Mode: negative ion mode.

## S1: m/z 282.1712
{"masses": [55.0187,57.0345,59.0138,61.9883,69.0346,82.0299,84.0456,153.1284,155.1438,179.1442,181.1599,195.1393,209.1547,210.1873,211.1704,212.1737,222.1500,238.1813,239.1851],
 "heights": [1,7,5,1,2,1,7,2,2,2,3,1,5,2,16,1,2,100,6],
 "ion": ["","C3H5O-","C2H3O2-","","","","C4H6NO-","","","","","","C13H21O2- (C2H3NO2 lost)","","C13H23O2- (C2HNO2 lost)","","","C14H24NO2- (CO2 lost)",""]}
Interpretation: Tentative composition C15H24NO4-. Confidence 0.80. Energy setting: 27.5.

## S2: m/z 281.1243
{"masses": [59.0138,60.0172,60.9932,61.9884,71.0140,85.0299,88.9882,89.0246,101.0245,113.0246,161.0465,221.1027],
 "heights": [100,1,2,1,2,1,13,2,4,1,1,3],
 "ion": ["C2H3O2-","","","","","","C2HO4-","","","","",""]}
Interpretation: Ion C11H21O8-, likely [M+CH3COO]- of C9H18O6; structure open. Confidence 0.75. Energy setting: 27.5.
Possible structures for C9H18O6 [M+CH3COO]- (probability): 2-(hydroxymethyl)-6-propan-2-yloxyoxane-3,4,5-triol, CC(C)OC1OC(CO)C(O)C(O)C1O: 0.11; 2,5-bis(hydroxymethyl)-2-propan-2-yloxyoxolane-3,4-diol, CC(C)OC1(CO)OC(CO)C(O)C1O: 0.04; something else: 0.85

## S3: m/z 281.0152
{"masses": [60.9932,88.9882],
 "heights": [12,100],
 "ion": ["CHO3-","C2HO4-"]}
Interpretation: Ion C8H9O11-, likely [M-H]- of C8H10O11; structure open. Confidence 0.82. Energy setting: 27.5.

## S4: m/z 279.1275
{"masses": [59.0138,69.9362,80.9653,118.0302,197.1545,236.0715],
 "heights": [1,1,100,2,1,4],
 "ion": ["","","HO3S-","","",""]}
Interpretation: [M-H]- of C12H24O5S; best candidate, uncertain: Houttuyfonate, CCCCCCCCCC(=O)CC(O)S(=O)(=O)O. Confidence 0.57. Energy setting: 27.5.

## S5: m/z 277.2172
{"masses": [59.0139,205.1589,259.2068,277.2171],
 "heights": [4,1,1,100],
 "ion": ["C2H3O2-","","C18H27O- (H2O lost)","precursor"]}
Interpretation: Ion C18H29O2-, likely [M-H]- of C18H30O2; structure open. Class: Fatty Acyls. Confidence 0.98. Energy setting: 27.5.

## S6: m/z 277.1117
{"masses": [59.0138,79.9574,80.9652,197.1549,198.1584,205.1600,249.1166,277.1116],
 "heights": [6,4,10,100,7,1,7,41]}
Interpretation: Losses from the precursor: SO3 to 197.1549. Fragments with one fitting formula: 59.0138 C2H3O2-. Tentative formulas, best first: C12H21O5S- (score 0.37, explains 84%). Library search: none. Energy setting: 27.5.

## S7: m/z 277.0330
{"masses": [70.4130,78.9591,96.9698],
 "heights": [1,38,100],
 "ion": ["","O3P-","H2O4P-"]}
Interpretation: Ion C6H14O10P-, likely [M-H]- of C6H15O10P; structure open. Confidence 0.98. Energy setting: 27.5.
Possible structures (probability): O=P(O)(O)OC(O)C(O)C(O)C(O)C(O)CO as [M-H]-: 0.29; Xylitol 5-phosphate, O=P(O)(O)OCC(O)C(O)C(O)CO as [M+HCOO]-: 0.16; O=P(O)(O)OCC(O)C(O)C(O)C(O)C(O)O as [M-H]- (in silico): 0.03; something else: 0.52

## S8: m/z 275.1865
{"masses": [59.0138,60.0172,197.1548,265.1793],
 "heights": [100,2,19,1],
 "ion": ["C2H3O2-","","C12H21O2- (C2H6O3 lost)",""]}
Interpretation: Ion C14H27O5-, likely [M-H]- of C14H28O5; structure open. Confidence 0.80. Energy setting: 27.5.

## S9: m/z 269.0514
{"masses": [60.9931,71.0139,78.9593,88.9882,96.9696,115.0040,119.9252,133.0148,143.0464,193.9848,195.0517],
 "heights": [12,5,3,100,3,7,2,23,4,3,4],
 "ion": ["CHO3-","C3H3O2-","","C2HO4-","","C4H3O4-","","C4H5O5-","","","C6H11O7- (C2H2O3 lost)"]}
Interpretation: Tentative composition C8H13O10-. Confidence 0.68. Energy setting: 27.5.

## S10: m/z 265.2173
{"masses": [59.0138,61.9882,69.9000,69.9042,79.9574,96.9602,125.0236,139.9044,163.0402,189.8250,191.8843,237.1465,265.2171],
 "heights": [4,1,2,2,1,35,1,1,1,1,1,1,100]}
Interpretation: Tentative composition C17H29O2-. Energy setting: 27.5.

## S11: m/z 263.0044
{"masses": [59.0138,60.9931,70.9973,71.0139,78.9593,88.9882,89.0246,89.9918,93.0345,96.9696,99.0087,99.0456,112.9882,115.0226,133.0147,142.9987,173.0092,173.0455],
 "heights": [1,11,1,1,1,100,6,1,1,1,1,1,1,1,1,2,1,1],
 "ion": ["","CHO3-","","","","C2HO4-","","","","","","","","","","","",""]}
Interpretation: Tentative composition C8H7O10-. Confidence 0.88. Energy setting: 27.5.
Possible structures for C8H8O10 [M-H]- (probability): O=C1CC(O)C(=O)OC(O)(C(=O)O)CC(=O)OO1: 0.09; O=C1CC(C(=O)O)OC(=O)C(O)C(O)C(=O)OO1: 0.06; CC(=O)OC(C(=O)O)C(OC(=O)C(=O)O)C(=O)O (in silico): 0.03; something else: 0.82

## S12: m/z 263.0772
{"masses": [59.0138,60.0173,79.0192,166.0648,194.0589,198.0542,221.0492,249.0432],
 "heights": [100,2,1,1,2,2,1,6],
 "ion": ["C2H3O2-","","","","","","",""]}
Interpretation: Ion C10H15O8-, likely [M-H]- of C10H16O8; structure open. Confidence 0.78. Energy setting: 27.5.

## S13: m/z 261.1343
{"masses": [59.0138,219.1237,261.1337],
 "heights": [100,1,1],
 "ion": ["C2H3O2-","","precursor"]}
Interpretation: Ion C12H21O6-, likely [M-H]- of C12H22O6; structure open. Confidence 0.73. Energy setting: 27.5.

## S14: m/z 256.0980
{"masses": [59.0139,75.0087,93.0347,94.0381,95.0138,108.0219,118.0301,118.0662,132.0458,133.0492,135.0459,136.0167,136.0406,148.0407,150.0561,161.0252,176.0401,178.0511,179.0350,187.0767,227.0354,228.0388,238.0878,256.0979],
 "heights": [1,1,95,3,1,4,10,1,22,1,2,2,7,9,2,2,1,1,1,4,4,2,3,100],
 "ion": ["","","C6H5O- (piece *c1ccc(O)cc1)","","","","C7H4NO-","","C8H6NO-","","","","C7H6NO2- (piece *NC(=O)c1ccc(O)cc1)","C8H6NO2- (piece *CNC(=O)c1ccc(O)cc1)","","","","","","","","","","precursor"]}
Interpretation: Likely 4-hydroxy-N-(2-hydroxy-2-phenylethyl)benzamide, O=C(NCC(O)c1ccccc1)c1ccc(O)cc1 (C15H15NO3, [M-H]-). Class: Benzene and substituted derivatives. Confidence 0.80. Energy setting: 27.5.
Possible structures for C15H15NO3 [M-H]- (probability): 4-hydroxy-N-(2-hydroxy-2-phenylethyl)benzamide, O=C(NCC(O)c1ccccc1)c1ccc(O)cc1: 0.80; something else: 0.20

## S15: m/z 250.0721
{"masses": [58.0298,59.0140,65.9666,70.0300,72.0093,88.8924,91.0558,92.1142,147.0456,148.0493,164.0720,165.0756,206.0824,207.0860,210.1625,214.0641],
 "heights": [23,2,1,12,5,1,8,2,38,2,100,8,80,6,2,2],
 "ion": ["C2H4NO-","","","C3H4NO-","C2H2NO2-","","C7H7- (piece *Cc1ccccc1)","","C9H7O2- (piece *C(Cc1ccccc1)C(=O)O)","","C9H10NO2- (piece *NC(Cc1ccccc1)C(=O)O)","","C11H12NO3- (CO2 lost)","","",""]}
Interpretation: Likely n-carboxyacetyl-d-phenylalanine, O=C(O)CC(=O)NC(Cc1ccccc1)C(=O)O (C12H13NO5, [M-H]-). Class: Carboxylic acids and derivatives. Confidence 0.71. Energy setting: 27.5.
Possible structures for C12H13NO5 [M-H]- (probability): n-carboxyacetyl-d-phenylalanine, O=C(O)CC(=O)NC(Cc1ccccc1)C(=O)O: 0.71; something else: 0.29

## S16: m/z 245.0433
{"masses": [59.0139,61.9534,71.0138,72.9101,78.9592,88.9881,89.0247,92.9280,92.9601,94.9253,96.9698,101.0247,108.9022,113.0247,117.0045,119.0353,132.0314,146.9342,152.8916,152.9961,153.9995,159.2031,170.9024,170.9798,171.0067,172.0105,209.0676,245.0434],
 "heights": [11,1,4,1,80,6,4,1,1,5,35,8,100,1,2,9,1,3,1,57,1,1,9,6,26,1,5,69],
 "ion": ["C2H3O2-","","","","O3P-","C2HO4-","C3H5O3-","","","","H2O4P-","C4H5O3-","","","","C4H7O4-","","","","C3H6O5P- (C3H8O3 lost)","","","","","C3H8O6P- (C3H6O2 lost)","","","precursor"]}
Interpretation: Ion formula C6H14O8P-; adduct and structure open. Confidence 0.97. Energy setting: 27.5.

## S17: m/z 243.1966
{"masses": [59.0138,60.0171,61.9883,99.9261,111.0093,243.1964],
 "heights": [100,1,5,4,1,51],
 "ion": ["C2H3O2-","","","","","precursor"]}
Interpretation: [M-H]- of C14H28O3; a weak lead is hydroxytetradecanoate, CCCCCCCCCCCC(O)CC(=O)O or something close to it. Confidence 0.56. Energy setting: 27.5.
Possible structures for C14H28O3 [M-H]- (probability): hydroxytetradecanoate, CCCCCCCCCCCC(O)CC(=O)O: 0.56; something else: 0.44

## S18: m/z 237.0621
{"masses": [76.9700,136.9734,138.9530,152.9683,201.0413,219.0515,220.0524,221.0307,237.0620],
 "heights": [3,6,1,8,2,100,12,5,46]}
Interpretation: Losses from the precursor: H2O to 219.0515. Tentative formulas, best first: C8H13O8- (score 0.52, explains 75%); C9H17O3S2- (score 0.16, explains 86%). If right, neutral C8H14O8, [M-H]-. Under C8H13O8-: assigned ions: 221.0307 C7H9O8-, 219.0515 C8H11O7-, 152.9683 C2HO8-, 136.9734 C2HO7-. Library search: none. Energy setting: 27.5.

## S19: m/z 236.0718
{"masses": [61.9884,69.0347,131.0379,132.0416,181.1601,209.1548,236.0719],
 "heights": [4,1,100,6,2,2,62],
 "ion": ["","","C8H5NO-•","","","","precursor"]}
Interpretation: Tentative composition C15H10NO2-. Confidence 0.71. Energy setting: 27.5.

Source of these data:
Study organism: Houttuynia cordata
Acquired on: Q Exactive
Dataset: Reference metabolome of Houttuynia cordata, several tissues, redundant spectra removed
